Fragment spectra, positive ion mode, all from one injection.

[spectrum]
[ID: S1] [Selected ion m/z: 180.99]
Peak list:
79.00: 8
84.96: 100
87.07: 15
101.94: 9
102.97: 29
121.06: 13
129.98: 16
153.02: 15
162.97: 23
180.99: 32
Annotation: Likely inorganic or metal-containing ion. RT = 0.9 min

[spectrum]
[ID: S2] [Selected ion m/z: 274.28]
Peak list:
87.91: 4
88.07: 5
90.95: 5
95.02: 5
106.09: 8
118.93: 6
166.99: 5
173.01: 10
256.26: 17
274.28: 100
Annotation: Best ion formula, uncertain: C16H36NO2+. RT = 3.2 min

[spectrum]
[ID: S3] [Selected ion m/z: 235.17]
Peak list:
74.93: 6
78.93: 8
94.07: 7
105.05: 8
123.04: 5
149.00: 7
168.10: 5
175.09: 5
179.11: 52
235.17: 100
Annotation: Best ion formula, uncertain: C15H23O2+. This scan alone may not settle the call. RT = 3.9 min

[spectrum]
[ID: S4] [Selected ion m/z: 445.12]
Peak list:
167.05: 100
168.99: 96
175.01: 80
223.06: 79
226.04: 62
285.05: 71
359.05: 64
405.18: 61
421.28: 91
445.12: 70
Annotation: Best ion formula, uncertain: C23H20F3N2O2S+. This ion alone may not settle the call. RT = 4.5 min

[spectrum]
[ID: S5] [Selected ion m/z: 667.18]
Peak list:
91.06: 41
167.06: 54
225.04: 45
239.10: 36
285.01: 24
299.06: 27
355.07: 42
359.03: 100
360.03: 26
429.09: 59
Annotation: Likely siloxane background ion. RT = 5.4 min

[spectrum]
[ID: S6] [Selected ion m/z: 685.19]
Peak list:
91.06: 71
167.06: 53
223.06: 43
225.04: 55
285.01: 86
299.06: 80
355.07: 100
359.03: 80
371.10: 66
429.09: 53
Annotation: Likely siloxane background ion. RT = 5.4 min

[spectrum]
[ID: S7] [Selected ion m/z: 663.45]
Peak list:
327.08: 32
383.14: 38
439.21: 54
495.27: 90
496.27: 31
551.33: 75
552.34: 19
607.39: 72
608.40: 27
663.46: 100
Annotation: [M+H]+ of C42H63O4P, probably Tris(2,4-di-tert-butylphenyl)phosphate, CC(C)(C)c1ccc(OP(=O)(Oc2ccc(C(C)(C)C)cc2C(C)(C)C)Oc2ccc(C(C)(C)C)cc2C(C)(C)C)c(C(C)(C)C)c1. Class: Organic phosphoric acids and derivatives. RT = 5.6 min.
Structure candidates for C42H63O4P [M+H]+, most likely first: Tris(2,4-di-tert-butylphenyl)phosphate, CC(C)(C)c1ccc(OP(=O)(Oc2ccc(C(C)(C)C)cc2C(C)(C)C)Oc2ccc(C(C)(C)C)cc2C(C)(C)C)c(C(C)(C)C)c1 (0.81); other (0.19)

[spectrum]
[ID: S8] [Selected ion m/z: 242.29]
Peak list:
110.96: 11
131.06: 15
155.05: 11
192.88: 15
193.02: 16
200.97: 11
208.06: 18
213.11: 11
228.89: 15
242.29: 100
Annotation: Best ion formula, uncertain: C16H36N+. This scan alone may not settle the call. RT = 5.7 min

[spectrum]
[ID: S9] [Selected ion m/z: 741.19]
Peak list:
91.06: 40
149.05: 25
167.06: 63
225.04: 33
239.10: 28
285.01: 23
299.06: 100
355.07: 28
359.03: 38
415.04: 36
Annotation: Likely siloxane background ion. RT = 5.7 min

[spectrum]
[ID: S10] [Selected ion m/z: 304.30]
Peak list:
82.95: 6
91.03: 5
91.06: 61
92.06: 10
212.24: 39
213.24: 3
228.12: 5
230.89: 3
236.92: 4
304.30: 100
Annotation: [M]+ of C21H38N: Benzododecinium, CCCCCCCCCCCC[N+](C)(C)Cc1ccccc1, or an isomer much like it. Class: Benzene and substituted derivatives. This scan alone may not settle the call. RT = 6.8 min.
Structure candidates for C21H38N [M]+, most likely first: Benzododecinium, CCCCCCCCCCCC[N+](C)(C)Cc1ccccc1 (0.90); other (0.10)

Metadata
Mass spectrometer: Maxis II HD Bruker q-TOF
Run type: blank
Data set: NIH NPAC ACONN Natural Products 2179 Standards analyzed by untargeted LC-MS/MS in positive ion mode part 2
